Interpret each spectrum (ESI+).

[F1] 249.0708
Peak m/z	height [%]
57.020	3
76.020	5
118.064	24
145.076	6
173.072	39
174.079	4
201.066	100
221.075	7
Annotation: C12H13N2O2S+; most likely C12H12N2O2S as [M+H]+. No structure assigned. Confidence 0.80. Observed at 230 s.
Ranked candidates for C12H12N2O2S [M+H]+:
- CSC1NC(=O)C(=Cc2ccccc2)NC1=O (in silico), p=16%
- other, p=84%
Peak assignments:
- 76.020 = C2H6NS+
- 118.064 = C8H8N+
- 145.076 = C9H9N2+
- 201.066 = C11H9N2O2+ (loss of CH4S)
- 221.075 = C11H13N2OS+ (loss of CO)

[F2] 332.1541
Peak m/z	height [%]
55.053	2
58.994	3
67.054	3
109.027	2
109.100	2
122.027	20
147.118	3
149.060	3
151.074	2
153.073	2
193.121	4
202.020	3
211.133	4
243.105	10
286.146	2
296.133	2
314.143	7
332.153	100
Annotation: C15H26NO5S+; most likely C15H25NO5S as [M+H]+. No structure assigned. Class: Carboxylic acids and derivatives. Confidence 0.80. Observed at 231 s.
Peak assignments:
- 55.053 = C4H7+
- 58.994 = C2H3S+
- 67.054 = C5H7+
- 109.027 = C6H5O2+
- 122.027 = C3H8NO2S+
- 149.060 = C9H9O2+
- 153.073 = C9H13S+
- 193.121 = C12H17O2+
- 211.133 = C12H19O3+
- 243.105 = C12H19O3S+ (loss of C3H7NO2)
- 286.146 = C14H24NO3S+ (loss of CH2O2)
- 332.153 = C15H26NO5S+ (precursor)

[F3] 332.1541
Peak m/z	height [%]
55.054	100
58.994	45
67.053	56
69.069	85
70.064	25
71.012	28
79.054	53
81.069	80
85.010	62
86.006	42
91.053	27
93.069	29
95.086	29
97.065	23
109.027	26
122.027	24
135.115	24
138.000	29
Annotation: C15H26NO5S+; most likely C15H25NO5S as [M+H]+. No structure assigned. Class: Carboxylic acids and derivatives. This scan alone may not settle the call. Confidence 0.78. Observed at 231 s.
Peak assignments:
- 55.054 = C4H7+
- 58.994 = C2H3S+
- 67.053 = C5H7+
- 69.069 = C5H9+
- 71.012 = C3H3O2+
- 79.054 = C6H7+
- 81.069 = C6H9+
- 85.010 = C4H5S+
- 86.006 = C3H4NS+
- 93.069 = C7H9+
- 95.086 = C7H11+
- 97.065 = C6H9O+
- 122.027 = C3H8NO2S+
- 138.000 = C6H4NOS+

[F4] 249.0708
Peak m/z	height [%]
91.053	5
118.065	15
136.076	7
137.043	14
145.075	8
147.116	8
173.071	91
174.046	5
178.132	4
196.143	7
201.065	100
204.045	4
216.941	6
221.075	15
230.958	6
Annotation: C12H13N2O2S+; most likely C12H12N2O2S as [M+H]+. No structure assigned. Confidence 0.78. Observed at 233 s.
Ranked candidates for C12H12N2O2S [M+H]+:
- CSC1NC(=O)C(=Cc2ccccc2)NC1=O (in silico), p=16%
- other, p=84%
Peak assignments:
- 118.065 = C8H8N+
- 136.076 = C8H10NO+
- 145.075 = C9H9N2+
- 173.071 = C10H9N2O+ (loss of C2H4OS)
- 201.065 = C11H9N2O2+ (loss of CH4S)
- 221.075 = C11H13N2OS+ (loss of CO)

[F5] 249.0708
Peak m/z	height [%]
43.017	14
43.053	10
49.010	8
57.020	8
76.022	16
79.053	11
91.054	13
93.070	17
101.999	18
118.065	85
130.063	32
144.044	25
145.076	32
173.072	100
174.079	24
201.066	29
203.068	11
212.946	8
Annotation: C12H13N2O2S+; most likely C12H12N2O2S as [M+H]+. No structure assigned. Confidence 0.96. Observed at 233 s.
Ranked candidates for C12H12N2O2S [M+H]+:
- CSC1NC(=O)C(=Cc2ccccc2)N=C1O (in silico), p=12%
- other, p=88%
Peak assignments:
- 49.010 = CH5S+
- 76.022 = C2H6NS+
- 79.053 = C6H7+
- 91.054 = C7H7+
- 93.070 = C7H9+
- 118.065 = C8H8N+
- 144.044 = C9H6NO+
- 145.076 = C9H9N2+
- 174.079 = C10H10N2O+•
- 201.066 = C11H9N2O2+ (loss of CH4S)

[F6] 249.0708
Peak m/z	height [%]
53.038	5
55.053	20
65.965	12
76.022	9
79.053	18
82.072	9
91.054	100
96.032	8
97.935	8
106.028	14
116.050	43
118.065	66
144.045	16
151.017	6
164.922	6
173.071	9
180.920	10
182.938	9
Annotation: C12H13N2O2S+; most likely C12H12N2O2S as [M+H]+. No structure assigned. Confidence 0.80. Observed at 233 s.
Peak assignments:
- 53.038 = C4H5+
- 55.053 = C4H7+
- 79.053 = C6H7+
- 91.054 = C7H7+
- 106.028 = C6H4NO+
- 116.050 = C8H6N+
- 118.065 = C8H8N+
- 144.045 = C9H6NO+
- 173.071 = C10H9N2O+ (loss of C2H4OS)

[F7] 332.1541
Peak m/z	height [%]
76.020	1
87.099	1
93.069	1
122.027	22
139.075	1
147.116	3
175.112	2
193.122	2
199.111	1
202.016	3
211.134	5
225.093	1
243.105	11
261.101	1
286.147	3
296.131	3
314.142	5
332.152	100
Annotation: C15H26NO5S+; most likely C15H25NO5S as [M+H]+. No structure assigned. Class: Carboxylic acids and derivatives. Confidence 0.83. Observed at 234 s.
Peak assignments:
- 122.027 = C3H8NO2S+
- 139.075 = C8H11O2+
- 147.116 = C11H15+
- 175.112 = C12H15O+
- 193.122 = C12H17O2+
- 202.016 = C7H8NO4S+
- 225.093 = C12H17O2S+
- 243.105 = C12H19O3S+ (loss of C3H7NO2)
- 286.147 = C14H24NO3S+ (loss of CH2O2)
- 296.131 = C15H22NO3S+ (loss of 2 H2O)
- 314.142 = C15H24NO4S+ (loss of H2O)
- 332.152 = C15H26NO5S+ (precursor)

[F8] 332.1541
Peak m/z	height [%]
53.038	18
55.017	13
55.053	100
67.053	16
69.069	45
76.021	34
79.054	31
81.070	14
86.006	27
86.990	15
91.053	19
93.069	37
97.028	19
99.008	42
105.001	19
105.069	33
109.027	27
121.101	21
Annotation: Best ion formula, uncertain: C15H26NO5S+. Confidence 0.70. Observed at 234 s.
Peak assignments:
- 53.038 = C4H5+
- 55.017 = C3H3O+
- 55.053 = C4H7+
- 67.053 = C5H7+
- 69.069 = C5H9+
- 76.021 = C2H6NS+
- 79.054 = C6H7+
- 81.070 = C6H9+
- 86.006 = C3H4NS+
- 86.990 = C3H3OS+
- 91.053 = C7H7+
- 93.069 = C7H9+
- 97.028 = C5H5O2+
- 99.008 = C4H3O3+
- 105.001 = C3H5O2S+
- 105.069 = C8H9+
- 109.027 = C6H5O2+
- 121.101 = C9H13+

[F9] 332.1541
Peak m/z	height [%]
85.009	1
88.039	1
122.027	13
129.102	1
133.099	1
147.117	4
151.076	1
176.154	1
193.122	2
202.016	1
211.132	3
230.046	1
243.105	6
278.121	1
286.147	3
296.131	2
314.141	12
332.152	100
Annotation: C15H26NO5S+; most likely C15H25NO5S as [M+H]+. No structure assigned. Class: Carboxylic acids and derivatives. Confidence 0.83. Observed at 235 s.
Peak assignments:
- 88.039 = C3H6NO2+
- 122.027 = C3H8NO2S+
- 147.117 = C11H15+
- 151.076 = C9H11O2+
- 193.122 = C12H17O2+
- 202.016 = C7H8NO4S+
- 211.132 = C12H19O3+
- 230.046 = C9H12NO4S+
- 243.105 = C12H19O3S+ (loss of C3H7NO2)
- 278.121 = C15H20NO2S+ (loss of 3 H2O)
- 286.147 = C14H24NO3S+ (loss of CH2O2)
- 296.131 = C15H22NO3S+ (loss of 2 H2O)
- 314.141 = C15H24NO4S+ (loss of H2O)
- 332.152 = C15H26NO5S+ (precursor)

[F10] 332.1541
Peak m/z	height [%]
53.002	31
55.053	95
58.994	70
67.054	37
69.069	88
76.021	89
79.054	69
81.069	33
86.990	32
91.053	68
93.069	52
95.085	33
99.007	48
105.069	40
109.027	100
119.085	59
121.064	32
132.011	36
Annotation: Best ion formula, uncertain: C15H26NO5S+. Confidence 0.70. Observed at 235 s.
Peak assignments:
- 53.002 = C3HO+
- 55.053 = C4H7+
- 58.994 = C2H3S+
- 67.054 = C5H7+
- 69.069 = C5H9+
- 76.021 = C2H6NS+
- 79.054 = C6H7+
- 81.069 = C6H9+
- 86.990 = C3H3OS+
- 91.053 = C7H7+
- 93.069 = C7H9+
- 95.085 = C7H11+
- 99.007 = C4H3O3+
- 105.069 = C8H9+
- 109.027 = C6H5O2+
- 119.085 = C9H11+
- 121.064 = C8H9O+
- 132.011 = C4H6NO2S+

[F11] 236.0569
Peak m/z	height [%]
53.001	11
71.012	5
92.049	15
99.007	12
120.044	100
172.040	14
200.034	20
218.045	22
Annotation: [M+H]+ of C11H9NO5; best candidate, uncertain: 2-[[(E)-3-carboxyprop-2-enoyl]amino]benzoic acid, O=C(O)C=CC(=O)Nc1ccccc1C(=O)O. Class: Benzene and substituted derivatives. Confidence 0.68. Observed at 236 s.
Ranked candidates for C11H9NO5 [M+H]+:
- 2-[[(E)-3-carboxyprop-2-enoyl]amino]benzoic acid, O=C(O)C=CC(=O)Nc1ccccc1C(=O)O, p=68%
- other, p=32%
Peak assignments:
- 53.001 = C3HO+
- 71.012 = C3H3O2+
- 92.049 = C6H6N+
- 99.007 = C4H3O3+
- 120.044 = C7H6NO+
- 172.040 = C10H6NO2+ (loss of CH2O2 + H2O)
- 200.034 = C11H6NO3+ (loss of 2 H2O)
- 218.045 = C11H8NO4+ (loss of H2O)

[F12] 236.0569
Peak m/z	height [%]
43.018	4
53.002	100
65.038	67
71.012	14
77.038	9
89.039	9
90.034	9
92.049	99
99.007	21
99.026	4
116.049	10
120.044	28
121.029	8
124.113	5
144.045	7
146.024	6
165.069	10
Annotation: [M+H]+ of C11H9NO5; best candidate, uncertain: 2-[[(E)-3-carboxyprop-2-enoyl]amino]benzoic acid, O=C(O)C=CC(=O)Nc1ccccc1C(=O)O. Confidence 0.54. Observed at 236 s.
Ranked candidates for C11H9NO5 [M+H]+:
- 2-[[(E)-3-carboxyprop-2-enoyl]amino]benzoic acid, O=C(O)C=CC(=O)Nc1ccccc1C(=O)O, p=54%
- 3-[[(E)-3-carboxyprop-2-enoyl]amino]benzoic acid, O=C(O)C=CC(=O)Nc1cccc(C(=O)O)c1, p=8%
- other, p=38%
Peak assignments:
- 53.002 = C3HO+
- 65.038 = C5H5+
- 71.012 = C3H3O2+
- 77.038 = C6H5+
- 89.039 = C7H5+
- 90.034 = C6H4N+
- 92.049 = C6H6N+
- 99.007 = C4H3O3+
- 116.049 = C8H6N+
- 120.044 = C7H6NO+
- 121.029 = C7H5O2+

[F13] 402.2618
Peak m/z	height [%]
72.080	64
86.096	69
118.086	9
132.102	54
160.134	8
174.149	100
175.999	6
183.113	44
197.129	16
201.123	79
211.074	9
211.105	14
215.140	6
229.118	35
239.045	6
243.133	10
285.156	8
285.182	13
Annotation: C19H36N3O6+; most likely C19H35N3O6 as [M+H]+. No structure assigned. Class: Polypeptides. This scan alone may not settle the call. Confidence 0.87. Observed at 236 s.
Peak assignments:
- 72.080 = C4H10N+
- 86.096 = C5H12N+
- 118.086 = C5H12NO2+
- 132.102 = C6H14NO2+
- 174.149 = C9H20NO2+
- 183.113 = C9H15N2O2+
- 197.129 = C10H17N2O2+
- 201.123 = C9H17N2O3+
- 229.118 = C10H17N2O4+
- 243.133 = C11H19N2O4+
- 285.182 = C17H23N3O+•

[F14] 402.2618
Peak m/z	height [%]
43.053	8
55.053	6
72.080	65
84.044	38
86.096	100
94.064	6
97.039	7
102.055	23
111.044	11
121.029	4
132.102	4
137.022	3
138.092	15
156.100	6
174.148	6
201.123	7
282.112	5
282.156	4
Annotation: C19H36N3O6+; most likely C19H35N3O6 as [M+H]+. No structure assigned. This scan alone may not settle the call. Confidence 0.88. Observed at 236 s.
Peak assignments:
- 55.053 = C4H7+
- 72.080 = C4H10N+
- 84.044 = C4H6NO+
- 86.096 = C5H12N+
- 94.064 = C6H8N+
- 97.039 = C4H5N2O+
- 102.055 = C4H8NO2+
- 111.044 = C6H7O2+
- 132.102 = C6H14NO2+
- 138.092 = C8H12NO+
- 174.148 = C9H20NO2+
- 201.123 = C9H17N2O3+

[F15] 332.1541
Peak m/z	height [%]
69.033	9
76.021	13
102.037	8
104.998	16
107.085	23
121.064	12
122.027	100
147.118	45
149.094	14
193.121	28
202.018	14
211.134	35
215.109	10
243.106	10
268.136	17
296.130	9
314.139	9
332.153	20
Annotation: Best ion formula, uncertain: C15H26NO5S+. Confidence 0.78. Observed at 237 s.
Peak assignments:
- 69.033 = C4H5O+
- 76.021 = C2H6NS+
- 102.037 = C4H8NS+
- 107.085 = C8H11+
- 121.064 = C8H9O+
- 122.027 = C3H8NO2S+
- 193.121 = C12H17O2+
- 215.109 = C11H19O2S+
- 243.106 = C15H17NS+•
- 268.136 = C14H22NO2S+ (loss of CH2O2 + H2O)
- 296.130 = C15H22NO3S+ (loss of 2 H2O)
- 332.153 = C15H26NO5S+ (precursor)

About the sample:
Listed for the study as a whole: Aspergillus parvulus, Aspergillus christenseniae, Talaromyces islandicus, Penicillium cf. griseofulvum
Mass spectrometer: 6545 Q-TOF LC/MS
Study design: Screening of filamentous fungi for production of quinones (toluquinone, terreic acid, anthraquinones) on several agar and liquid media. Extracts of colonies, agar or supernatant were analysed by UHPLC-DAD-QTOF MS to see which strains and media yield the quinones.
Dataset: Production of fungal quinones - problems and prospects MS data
